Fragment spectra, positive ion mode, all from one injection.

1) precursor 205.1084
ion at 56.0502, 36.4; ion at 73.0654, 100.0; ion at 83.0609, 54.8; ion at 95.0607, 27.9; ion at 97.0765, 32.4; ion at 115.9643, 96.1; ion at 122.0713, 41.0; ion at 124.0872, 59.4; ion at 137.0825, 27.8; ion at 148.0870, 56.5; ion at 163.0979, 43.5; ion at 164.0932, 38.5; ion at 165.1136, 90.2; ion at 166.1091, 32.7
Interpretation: Precursor loses C2H2O to 163.0979, C5H8O4 to 73.0654. Fragments with one fitting formula: 148.0870 C8H10N3+, 137.0825 C6H9N4+, 124.0872 C6H10N3+, 122.0713 C6H8N3+, 97.0765 C5H9N2+, 95.0607 C5H7N2+, 83.0609 C4H7N2+, 73.0654 C4H9O+, 56.0502 C3H6N+. Eluted at 4.2 min.

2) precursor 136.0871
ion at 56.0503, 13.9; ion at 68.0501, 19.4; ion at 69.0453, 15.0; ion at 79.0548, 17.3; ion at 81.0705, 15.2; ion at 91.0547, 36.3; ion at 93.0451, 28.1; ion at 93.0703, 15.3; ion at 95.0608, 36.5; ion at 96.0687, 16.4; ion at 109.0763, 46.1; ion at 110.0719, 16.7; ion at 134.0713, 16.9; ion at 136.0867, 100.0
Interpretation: Ion formula probably C7H10N3+. Confidence 0.87. Eluted at 5.6 min.
Annotated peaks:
  56.0503 C3H6N+
  68.0501 C4H6N+
  69.0453 C3H5N2+
  79.0548 C6H7+
  81.0705 C6H9+
  93.0451 C5H5N2+
  95.0608 C5H7N2+
  109.0763 C6H9N2+
  110.0719 C5H8N3+
  136.0867 C7H10N3+ (precursor)

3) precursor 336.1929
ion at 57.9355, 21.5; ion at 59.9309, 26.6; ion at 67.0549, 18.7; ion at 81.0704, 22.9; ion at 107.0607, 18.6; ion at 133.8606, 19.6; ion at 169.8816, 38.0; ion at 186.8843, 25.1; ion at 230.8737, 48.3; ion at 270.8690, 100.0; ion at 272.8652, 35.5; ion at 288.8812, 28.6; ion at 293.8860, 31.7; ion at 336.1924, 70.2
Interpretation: Fragments with one fitting formula: 107.0607 C6H7N2+, 81.0704 C6H9+, 67.0549 C5H7+. Eluted at 5.7 min.

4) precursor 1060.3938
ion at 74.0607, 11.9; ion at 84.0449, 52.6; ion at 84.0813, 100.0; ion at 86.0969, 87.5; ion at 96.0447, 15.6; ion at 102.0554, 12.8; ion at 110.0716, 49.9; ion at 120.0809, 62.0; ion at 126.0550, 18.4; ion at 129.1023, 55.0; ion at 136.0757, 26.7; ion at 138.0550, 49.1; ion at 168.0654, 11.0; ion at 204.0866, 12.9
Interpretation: Fragments with one fitting formula: 120.0809 C8H10N+, 110.0716 C5H8N3+, 102.0554 C4H8NO2+, 96.0447 C5H6NO+, 86.0969 C5H12N+, 84.0813 C5H10N+, 84.0449 C4H6NO+, 74.0607 C3H8NO+. Often a marker: 120.0809 (phenylalanine immonium), 110.0716 (histidine immonium), 84.0813 (lysine or pipecolate immonium); isomers are possible. Eluted at 5.9 min.

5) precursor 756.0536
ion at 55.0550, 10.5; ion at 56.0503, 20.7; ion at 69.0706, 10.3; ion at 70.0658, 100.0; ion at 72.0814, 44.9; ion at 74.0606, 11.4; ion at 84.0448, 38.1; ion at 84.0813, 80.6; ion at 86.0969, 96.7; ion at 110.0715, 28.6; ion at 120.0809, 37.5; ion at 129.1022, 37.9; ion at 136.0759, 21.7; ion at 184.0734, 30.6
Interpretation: Fragments with one fitting formula: 120.0809 C8H10N+, 110.0715 C5H8N3+, 86.0969 C5H12N+, 84.0813 C5H10N+, 84.0448 C4H6NO+, 74.0606 C3H8NO+, 72.0814 C4H10N+, 70.0658 C4H8N+, 69.0706 C5H9+, 56.0503 C3H6N+, 55.0550 C4H7+. Often a marker: 120.0809 (phenylalanine immonium), 110.0715 (histidine immonium), 84.0813 (lysine or pipecolate immonium); isomers are possible. Eluted at 5.9 min.

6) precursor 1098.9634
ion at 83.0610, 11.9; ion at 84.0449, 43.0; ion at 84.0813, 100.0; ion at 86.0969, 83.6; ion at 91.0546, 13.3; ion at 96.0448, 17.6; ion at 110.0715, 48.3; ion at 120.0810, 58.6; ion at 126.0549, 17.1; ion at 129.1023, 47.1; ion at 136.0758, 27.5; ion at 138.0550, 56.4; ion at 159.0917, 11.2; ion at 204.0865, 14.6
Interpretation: Fragments with one fitting formula: 159.0917 C10H11N2+, 120.0810 C8H10N+, 110.0715 C5H8N3+, 96.0448 C5H6NO+, 91.0546 C7H7+, 86.0969 C5H12N+, 84.0813 C5H10N+, 84.0449 C4H6NO+, 83.0610 C4H7N2+. Often a marker: 120.0810 (phenylalanine immonium), 110.0715 (histidine immonium), 86.0969 (leucine or isoleucine immonium); isomers are possible. Eluted at 5.9 min.

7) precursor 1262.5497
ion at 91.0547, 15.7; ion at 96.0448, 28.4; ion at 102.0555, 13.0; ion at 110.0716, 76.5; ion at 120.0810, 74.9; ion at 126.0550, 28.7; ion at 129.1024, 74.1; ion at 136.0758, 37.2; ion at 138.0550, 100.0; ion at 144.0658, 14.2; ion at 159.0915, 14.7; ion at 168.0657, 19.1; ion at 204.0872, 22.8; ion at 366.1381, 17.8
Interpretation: Fragments with one fitting formula: 159.0915 C10H11N2+, 144.0658 C6H10NO3+, 120.0810 C8H10N+, 110.0716 C5H8N3+, 102.0555 C4H8NO2+, 96.0448 C5H6NO+, 91.0547 C7H7+. Often a marker: 120.0810 (phenylalanine immonium), 110.0716 (histidine immonium), 91.0547 (benzyl or tropylium); isomers are possible. Eluted at 5.9 min.

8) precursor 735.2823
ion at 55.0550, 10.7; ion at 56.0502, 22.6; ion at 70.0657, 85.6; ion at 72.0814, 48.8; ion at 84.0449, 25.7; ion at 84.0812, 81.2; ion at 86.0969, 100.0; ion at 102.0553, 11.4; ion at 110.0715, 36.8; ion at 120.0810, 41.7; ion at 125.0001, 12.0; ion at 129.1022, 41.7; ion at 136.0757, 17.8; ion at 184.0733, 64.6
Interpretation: Fragments with one fitting formula: 120.0810 C8H10N+, 110.0715 C5H8N3+, 102.0553 C4H8NO2+, 86.0969 C5H12N+, 84.0812 C5H10N+, 84.0449 C4H6NO+, 72.0814 C4H10N+, 70.0657 C4H8N+, 56.0502 C3H6N+, 55.0550 C4H7+. Often a marker: 120.0810 (phenylalanine immonium), 110.0715 (histidine immonium), 84.0812 (lysine or pipecolate immonium); isomers are possible. Eluted at 6.0 min.

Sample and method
Source: Mus musculus
MS platform: Q Exactive
Extract: aqueous only, no organic extraction
Material: heart slices
Latitude and longitude as deposited: 35.19 N, 97.44 W
Method: C8 column, positive mode, Q Exactive
Study: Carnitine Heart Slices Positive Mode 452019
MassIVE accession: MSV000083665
